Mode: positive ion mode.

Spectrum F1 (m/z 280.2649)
280.2644[1.00] (C18H34NO+ precursor)
264.2386[0.10]
263.2373[0.60] (C18H31O+)
246.2323[0.06]
245.2292[0.24]
184.1715[0.05]
179.1808[0.07] (C13H23+)
175.1467[0.06]
165.1670[0.06]
165.1296[0.05]
163.1492[0.04] (C12H19+)
161.1357[0.07]
151.1509[0.04]
149.1343[0.07]
147.1160[0.04] (C11H15+)
133.1021[0.08] (C10H13+)
128.1084[0.08] (C7H14NO+)
123.1174[0.07] (C9H15+)
121.1015[0.05] (C9H13+)
119.0861[0.04] (C9H11+)
114.0922[0.06] (C6H12NO+)
109.1019[0.11] (C8H13+)
107.0874[0.03]
100.0754[0.04] (C5H10NO+)
97.1021[0.08] (C7H13+)
95.0862[0.07] (C7H11+)
83.0863[0.05] (C6H11+)
81.0701[0.07] (C6H9+)
Interpretation: A weak lead: FA 18:2 amide, C18H33NO, [M+H]+. Confidence 0.58. Retention time: 336 s.

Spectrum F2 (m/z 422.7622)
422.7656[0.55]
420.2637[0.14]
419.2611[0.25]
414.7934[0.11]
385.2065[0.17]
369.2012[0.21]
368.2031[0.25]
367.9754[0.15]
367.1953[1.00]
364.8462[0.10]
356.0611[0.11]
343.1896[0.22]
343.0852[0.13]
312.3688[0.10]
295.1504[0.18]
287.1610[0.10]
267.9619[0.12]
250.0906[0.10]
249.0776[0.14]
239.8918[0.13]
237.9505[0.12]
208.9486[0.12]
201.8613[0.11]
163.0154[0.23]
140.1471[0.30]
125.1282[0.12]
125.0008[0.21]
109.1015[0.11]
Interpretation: No confident formula. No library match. Retention time: 330 s.

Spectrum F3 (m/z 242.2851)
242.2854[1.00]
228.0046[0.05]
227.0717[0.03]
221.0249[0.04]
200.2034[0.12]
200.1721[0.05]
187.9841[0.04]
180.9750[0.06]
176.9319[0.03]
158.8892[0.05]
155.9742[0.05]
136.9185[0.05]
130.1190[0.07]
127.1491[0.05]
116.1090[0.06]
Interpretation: Ion formula probably C16H36N+. Retention time: 316 s.

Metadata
Organism: Mus musculus
Acquired on: maXis
Material: serum
Treatment: poly I:C, no Streptococcus
Data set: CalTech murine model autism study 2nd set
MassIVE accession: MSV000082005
